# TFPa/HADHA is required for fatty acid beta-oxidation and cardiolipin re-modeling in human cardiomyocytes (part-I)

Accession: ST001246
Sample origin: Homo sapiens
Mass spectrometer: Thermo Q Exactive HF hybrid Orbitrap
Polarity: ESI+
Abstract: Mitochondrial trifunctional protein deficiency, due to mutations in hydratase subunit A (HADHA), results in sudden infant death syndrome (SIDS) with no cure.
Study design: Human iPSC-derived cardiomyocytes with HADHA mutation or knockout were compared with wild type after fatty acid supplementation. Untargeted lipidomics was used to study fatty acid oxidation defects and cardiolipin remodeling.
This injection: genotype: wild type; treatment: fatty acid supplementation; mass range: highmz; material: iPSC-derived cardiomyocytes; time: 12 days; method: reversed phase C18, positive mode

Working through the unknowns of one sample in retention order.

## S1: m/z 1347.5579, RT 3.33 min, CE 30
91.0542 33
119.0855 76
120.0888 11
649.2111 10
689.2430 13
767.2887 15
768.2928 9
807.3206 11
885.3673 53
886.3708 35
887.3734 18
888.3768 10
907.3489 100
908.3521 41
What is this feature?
Reads as multiply charged ion. This ion alone may not settle the call. Estimated probability 0.90. The spectrum may be mixed.

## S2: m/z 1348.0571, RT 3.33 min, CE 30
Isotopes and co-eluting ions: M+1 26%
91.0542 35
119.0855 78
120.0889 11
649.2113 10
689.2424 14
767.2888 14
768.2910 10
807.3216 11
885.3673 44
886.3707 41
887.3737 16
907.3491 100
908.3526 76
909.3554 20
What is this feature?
By mass alone: 119.0855 C9H11+, 91.0542 C7H7+. Possible markers: 91.0542 (benzyl or tropylium). No formula scored well. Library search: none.

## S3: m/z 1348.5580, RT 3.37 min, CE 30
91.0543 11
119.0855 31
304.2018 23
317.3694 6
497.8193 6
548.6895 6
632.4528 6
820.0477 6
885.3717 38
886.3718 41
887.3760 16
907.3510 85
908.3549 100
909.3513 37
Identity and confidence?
By mass alone: 119.0855 C9H11+, 91.0543 C7H7+. No formula scored well. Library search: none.

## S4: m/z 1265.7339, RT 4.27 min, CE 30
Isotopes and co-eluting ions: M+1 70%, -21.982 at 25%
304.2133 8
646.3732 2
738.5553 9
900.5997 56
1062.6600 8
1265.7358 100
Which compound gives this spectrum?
Best ion formula, uncertain: C60H110N2NaO24+. Estimated probability 0.71.

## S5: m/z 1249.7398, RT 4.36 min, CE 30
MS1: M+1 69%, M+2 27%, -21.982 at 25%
138.8525 3
226.0685 4 C8H13NNaO5+
347.0947 3
365.1049 3
388.1217 5 C14H23NNaO10+
722.5546 8
884.6065 61
1046.6604 11 C52H97NNaO18+
1249.7390 100 precursor
What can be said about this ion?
[M+Na]+ of C60H110N2O23; a weak lead is CCCCCCCCCCCCCC=CC(O)C(COC1OC(CO)C(OC2OC(CO)C(OC3OC(CO)C(O)C(O)C3NC(C)=O)C(OC3OC(CO)C(O)C(O)C3O)C2O)C(O)C1O)NC(=O)CCCCCCCCCCCCCCC or something close to it. Class: Sphingolipids. Estimated probability 0.52.

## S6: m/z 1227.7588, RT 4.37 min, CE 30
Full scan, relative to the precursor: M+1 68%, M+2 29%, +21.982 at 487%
84.0446 5 C4H6NO+
126.0550 20 C6H8NO2+
138.0549 7 C7H8NO2+
144.0653 7 C6H10NO3+
186.0768 11 C8H12NO4+
204.0865 37 C8H14NO5+
252.2684 10 C17H34N+
264.2685 100 C18H34N+
282.2791 10 C18H36NO+
502.4980 10 C34H64NO+
520.5081 47
682.5623 4
844.6122 9 C46H86NO12+
1006.6647 12 C52H96NO17+
What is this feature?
[M+H]+ of C60H110N2O23; a weak lead is CCCCCCCCCCCCCC=CC(O)C(COC1OC(CO)C(OC2OC(COC3OC(CO)C(O)C(O)C3NC(C)=O)C(O)C(OC3OC(CO)C(O)C(O)C3O)C2O)C(O)C1O)NC(=O)CCCCCCCCCCCCCCC or something close to it. Estimated probability 0.53.
Chance of each structure for C60H110N2O23 [M+H]+: Gb4Cer d18:1/16:0, CCCCCCCCCCCCCC=CC(O)C(COC1OC(CO)C(OC2OC(CO)C(OC3OC(CO)C(O)C(OC4OC(CO)C(O)C(O)C4NC(C)=O)C3O)C(O)C2O)C(O)C1O)NC(=O)CCCCCCCCCCCCCCC, p=22%; iGb4Cer d18:1/16:0, CCCCCCCCCCCCCC=CC(O)C(COC1OC(CO)C(OC2OC(CO)C(O)C(OC3OC(CO)C(O)C(OC4OC(CO)C(O)C(O)C4NC(C)=O)C3O)C2O)C(O)C1O)NC(=O)CCCCCCCCCCCCCCC, p=4%; CCCCCCCCCCCCCC=CC(O)C(COC1OC(CO)C(OC2OC(CO)C(OC3OC(CO)C(O)C(O)C3NC(C)=O)C(OC3OC(CO)C(O)C(O)C3O)C2O)C(O)C1O)NC(=O)CCCCCCCCCCCCCCC, p=4%; CCCCCCCCCCCCCC=CC(O)C(COC1OC(CO)C(OC2OC(COC3OC(CO)C(O)C(O)C3NC(C)=O)C(O)C(OC3OC(CO)C(O)C(O)C3O)C2O)C(O)C1O)NC(=O)CCCCCCCCCCCCCCC, p=4%; other, p=66%

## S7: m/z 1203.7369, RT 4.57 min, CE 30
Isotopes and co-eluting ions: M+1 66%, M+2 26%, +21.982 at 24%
750.5895 9 C44H80NO8+
912.6381 100
1203.7312 25 precursor
Identity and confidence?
C59H108N2NaO21+; most likely C59H108N2O21 as [M+Na]+. No structure assigned. Estimated probability 0.71.

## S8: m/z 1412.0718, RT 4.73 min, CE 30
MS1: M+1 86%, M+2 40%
86.0965 10 C5H12N+
124.9999 5 C2H6O4P+
184.0734 100 C5H15NO4P+
706.5381 24
1412.0688 9 precursor
Identity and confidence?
Best ion formula, uncertain: C76H153N2O16P2+. Estimated probability 0.51.

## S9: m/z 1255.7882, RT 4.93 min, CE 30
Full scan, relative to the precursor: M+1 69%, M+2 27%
84.0445 5 C4H6NO+
126.0551 22 C6H8NO2+
138.0555 5 C7H8NO2+
186.0763 7 C8H12NO4+
204.0868 30 C8H14NO5+
252.2682 10 C17H34N+
264.2686 100 C18H34N+
282.2800 10 C18H36NO+
304.2085 7
530.5274 8
548.5399 40
872.6362 6
1034.6931 10
Which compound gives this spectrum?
[M+H]+ of C62H114N2O23; a weak lead is GA1 d18:1/18:0, CCCCCCCCCCCCCC=CC(O)C(COC1OC(CO)C(OC2OC(CO)C(OC3OC(CO)C(O)C(OC4OC(CO)C(O)C(O)C4O)C3NC(C)=O)C(O)C2O)C(O)C1O)NC(=O)CCCCCCCCCCCCCCCCC or something close to it. Class: Sphingolipids. Estimated probability 0.53.

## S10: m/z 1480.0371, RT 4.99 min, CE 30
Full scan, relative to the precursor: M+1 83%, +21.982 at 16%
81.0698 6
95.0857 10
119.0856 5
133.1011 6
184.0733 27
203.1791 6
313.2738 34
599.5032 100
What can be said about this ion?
By mass alone: 133.1011 C10H13+, 95.0857 C7H11+, 81.0698 C6H9+. No formula scored well. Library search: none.

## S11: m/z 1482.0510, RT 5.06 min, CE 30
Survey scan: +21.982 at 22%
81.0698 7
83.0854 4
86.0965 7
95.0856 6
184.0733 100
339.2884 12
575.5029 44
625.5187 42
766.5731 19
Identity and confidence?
By mass alone: 95.0856 C7H11+, 86.0965 C5H12N+, 81.0698 C6H9+. No formula scored well. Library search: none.

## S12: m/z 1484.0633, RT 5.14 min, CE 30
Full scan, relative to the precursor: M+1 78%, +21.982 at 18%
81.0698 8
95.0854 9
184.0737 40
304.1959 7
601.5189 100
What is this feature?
By mass alone: 95.0854 C7H11+, 81.0698 C6H9+. No formula scored well. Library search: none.

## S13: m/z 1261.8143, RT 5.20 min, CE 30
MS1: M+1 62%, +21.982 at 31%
142.9768 5
250.2547 6
252.2679 9 C17H34N+
262.2529 93 C18H32N+
264.2683 100 C18H34N+
274.0923 7 C11H16NO7+
282.2790 19 C18H36NO+
292.1045 5
304.2099 30
324.0269 5
610.5917 9
628.6027 54
790.6581 9
812.2101 5
Annotation?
[M+H]+ of C65H116N2O21; a weak lead is CCCCCCCCCC=CC(O)C(COC1OC(CO)C(OC2OC(CO)C(O)C(OC3(C(=O)O)CC(O)C(NC(C)=O)C(C(O)C(O)CO)O3)C2O)C(O)C1O)NC(=O)CCCCCCCCCCCC=CCC=CCCCCCCCCCCC or something close to it. Class: Sphingolipids. Estimated probability 0.52.

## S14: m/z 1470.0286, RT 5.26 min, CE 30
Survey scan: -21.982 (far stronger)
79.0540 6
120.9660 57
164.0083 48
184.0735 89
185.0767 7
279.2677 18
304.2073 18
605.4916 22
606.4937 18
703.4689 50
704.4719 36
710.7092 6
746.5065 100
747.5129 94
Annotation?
By mass alone: 79.0540 C6H7+. No formula scored well. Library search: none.

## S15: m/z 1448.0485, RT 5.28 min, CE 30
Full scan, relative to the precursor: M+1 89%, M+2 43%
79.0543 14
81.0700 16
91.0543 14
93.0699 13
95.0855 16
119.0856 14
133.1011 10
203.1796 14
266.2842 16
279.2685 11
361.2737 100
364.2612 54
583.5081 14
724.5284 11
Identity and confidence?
By mass alone: 133.1011 C10H13+, 119.0856 C9H11+, 95.0855 C7H11+, 93.0699 C7H9+, 91.0543 C7H7+, 81.0700 C6H9+, 79.0543 C6H7+. No formula scored well. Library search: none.

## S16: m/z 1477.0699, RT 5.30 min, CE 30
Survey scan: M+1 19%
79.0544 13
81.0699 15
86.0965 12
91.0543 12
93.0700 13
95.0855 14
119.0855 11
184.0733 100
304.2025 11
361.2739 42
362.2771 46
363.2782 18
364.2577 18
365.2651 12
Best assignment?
By mass alone: 119.0855 C9H11+, 95.0855 C7H11+, 93.0700 C7H9+, 91.0543 C7H7+, 86.0965 C5H12N+, 81.0699 C6H9+, 79.0544 C6H7+. No formula scored well. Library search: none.

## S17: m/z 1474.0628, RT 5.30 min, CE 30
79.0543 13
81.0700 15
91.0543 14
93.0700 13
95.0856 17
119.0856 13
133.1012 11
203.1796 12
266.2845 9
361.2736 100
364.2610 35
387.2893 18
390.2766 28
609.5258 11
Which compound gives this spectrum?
By mass alone: 133.1012 C10H13+, 119.0856 C9H11+, 95.0856 C7H11+, 93.0700 C7H9+, 91.0543 C7H7+, 81.0700 C6H9+, 79.0543 C6H7+. No formula scored well. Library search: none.

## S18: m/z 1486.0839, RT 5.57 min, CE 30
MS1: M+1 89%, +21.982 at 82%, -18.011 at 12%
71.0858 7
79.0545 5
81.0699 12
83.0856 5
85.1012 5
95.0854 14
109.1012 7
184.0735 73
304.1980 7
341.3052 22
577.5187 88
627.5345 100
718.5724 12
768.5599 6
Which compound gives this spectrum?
By mass alone: 109.1012 C8H13+, 95.0854 C7H11+, 85.1012 C6H13+, 83.0856 C6H11+, 81.0699 C6H9+, 71.0858 C5H11+. No formula scored well. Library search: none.

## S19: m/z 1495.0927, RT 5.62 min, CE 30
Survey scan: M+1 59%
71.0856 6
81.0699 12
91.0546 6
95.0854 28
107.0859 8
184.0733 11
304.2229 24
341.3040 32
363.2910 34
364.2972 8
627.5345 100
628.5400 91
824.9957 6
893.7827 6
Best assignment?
By mass alone: 107.0859 C8H11+, 95.0854 C7H11+, 91.0546 C7H7+, 81.0699 C6H9+, 71.0856 C5H11+. No formula scored well. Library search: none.

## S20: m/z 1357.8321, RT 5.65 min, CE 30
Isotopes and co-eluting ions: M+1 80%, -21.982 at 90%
226.0693 10 C8H13NNaO5+
304.1895 7
304.2304 4
347.0978 3 C14H19O10+
365.1069 7
388.1242 5 C16H22NO10+
830.6503 15
992.7005 83
1154.7552 11
1357.8317 100 precursor
Best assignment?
Best ion formula, uncertain: C68H122N2NaO23+. Estimated probability 0.62.

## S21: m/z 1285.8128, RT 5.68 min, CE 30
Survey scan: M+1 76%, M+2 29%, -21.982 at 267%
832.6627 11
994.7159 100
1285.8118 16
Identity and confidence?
C65H118N2NaO21+; most likely C65H118N2O21 as [M+Na]+. No structure assigned. Class: Sphingolipids. Estimated probability 0.85.
Chance of each structure for C65H118N2O21 [M+Na]+: GM3 d18:1/24:1, CCCCCCCCC=CCCCCCCCCCCCCCC(=O)NC(COC1OC(CO)C(OC2OC(CO)C(O)C(OC3(C(=O)O)CC(O)C(NC(C)=O)C(C(O)C(O)CO)O3)C2O)C(O)C1O)C(O)C=CCCCCCCCCCCCCC, p=19%; CCCCCC=CC=CCCCCCCCCCCCCC(=O)NC(COC1OC(CO)C(OC2OC(CO)C(O)C(OC3(C(=O)O)CC(O)C(NC(C)=O)C(C(O)C(O)CO)O3)C2O)C(O)C1O)C(O)CCCCCCCCCCCCCCCCC, p=6%; CCCCCCC=CCCCCCCCCCC(=O)NC(COC1OC(CO)C(OC2OC(CO)C(O)C(OC3(C(=O)O)CC(O)C(NC(C)=O)C(C(O)C(O)CO)O3)C2O)C(O)C1O)C(O)C=CCCCCCCCCCCCCCCCCCCC, p=5%; other, p=70%

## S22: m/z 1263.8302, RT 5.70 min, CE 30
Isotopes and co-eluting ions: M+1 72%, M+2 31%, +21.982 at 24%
252.2683 10 C17H34N+
264.2686 100 C18H34N+
274.0920 7 C11H16NO7+
282.2792 13 C18H36NO+
612.6074 7
630.6186 29
792.6717 9 C48H90NO7+
What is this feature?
[M+H]+ of C65H118N2O21; a weak lead is GM3 d18:1/24:1, CCCCCCCCC=CCCCCCCCCCCCCCC(=O)NC(COC1OC(CO)C(OC2OC(CO)C(O)C(OC3(C(=O)O)CC(O)C(NC(C)=O)C(C(O)C(O)CO)O3)C2O)C(O)C1O)C(O)C=CCCCCCCCCCCCCC or something close to it. Class: Sphingolipids. Estimated probability 0.52.
Chance of each structure for C65H118N2O21 [M+H]+: GM3 d18:1/24:1, CCCCCCCCC=CCCCCCCCCCCCCCC(=O)NC(COC1OC(CO)C(OC2OC(CO)C(O)C(OC3(C(=O)O)CC(O)C(NC(C)=O)C(C(O)C(O)CO)O3)C2O)C(O)C1O)C(O)C=CCCCCCCCCCCCCC, p=52%; other, p=48%

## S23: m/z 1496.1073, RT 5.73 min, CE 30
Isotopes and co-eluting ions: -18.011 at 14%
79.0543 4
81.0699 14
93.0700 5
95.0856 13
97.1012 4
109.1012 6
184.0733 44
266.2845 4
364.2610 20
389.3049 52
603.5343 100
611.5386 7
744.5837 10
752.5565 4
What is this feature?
By mass alone: 109.1012 C8H13+, 95.0856 C7H11+, 93.0700 C7H9+, 81.0699 C6H9+. No formula scored well. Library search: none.

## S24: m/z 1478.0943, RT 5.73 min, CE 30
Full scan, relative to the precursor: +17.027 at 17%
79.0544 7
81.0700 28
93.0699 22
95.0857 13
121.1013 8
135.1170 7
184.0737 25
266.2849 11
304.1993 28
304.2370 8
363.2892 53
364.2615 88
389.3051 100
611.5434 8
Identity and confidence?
By mass alone: 135.1170 C10H15+, 121.1013 C9H13+, 95.0857 C7H11+, 93.0699 C7H9+, 81.0700 C6H9+, 79.0544 C6H7+. No formula scored well. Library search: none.

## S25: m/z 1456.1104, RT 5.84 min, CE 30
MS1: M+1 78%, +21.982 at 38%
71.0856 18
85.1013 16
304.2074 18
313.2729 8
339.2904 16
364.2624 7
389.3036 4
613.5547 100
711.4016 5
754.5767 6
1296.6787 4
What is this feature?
By mass alone: 85.1013 C6H13+, 71.0856 C5H11+. No formula scored well. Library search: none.

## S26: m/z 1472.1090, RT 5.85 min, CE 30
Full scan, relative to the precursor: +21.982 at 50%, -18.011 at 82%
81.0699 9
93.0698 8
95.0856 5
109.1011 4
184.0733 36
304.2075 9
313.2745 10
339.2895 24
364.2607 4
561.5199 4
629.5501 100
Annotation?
By mass alone: 93.0698 C7H9+, 81.0699 C6H9+. No formula scored well. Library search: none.

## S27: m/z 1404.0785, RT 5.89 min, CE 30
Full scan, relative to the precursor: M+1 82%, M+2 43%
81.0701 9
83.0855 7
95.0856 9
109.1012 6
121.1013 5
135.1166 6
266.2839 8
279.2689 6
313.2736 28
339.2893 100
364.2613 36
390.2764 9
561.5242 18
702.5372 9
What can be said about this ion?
By mass alone: 135.1166 C10H15+, 121.1013 C9H13+, 109.1012 C8H13+, 95.0856 C7H11+, 83.0855 C6H11+, 81.0701 C6H9+. No formula scored well. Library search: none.

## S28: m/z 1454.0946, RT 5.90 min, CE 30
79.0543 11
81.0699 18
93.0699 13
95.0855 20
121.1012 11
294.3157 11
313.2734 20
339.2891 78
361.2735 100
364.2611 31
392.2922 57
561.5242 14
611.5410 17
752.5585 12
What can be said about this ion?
By mass alone: 121.1012 C9H13+, 95.0855 C7H11+, 93.0699 C7H9+, 81.0699 C6H9+, 79.0543 C6H7+. No formula scored well. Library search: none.

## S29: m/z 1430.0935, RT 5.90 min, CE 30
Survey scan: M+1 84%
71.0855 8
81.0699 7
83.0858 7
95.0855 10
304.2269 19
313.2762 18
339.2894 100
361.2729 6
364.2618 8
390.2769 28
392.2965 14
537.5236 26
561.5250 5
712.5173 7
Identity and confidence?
By mass alone: 95.0855 C7H11+, 83.0858 C6H11+, 81.0699 C6H9+, 71.0855 C5H11+. No formula scored well. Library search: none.
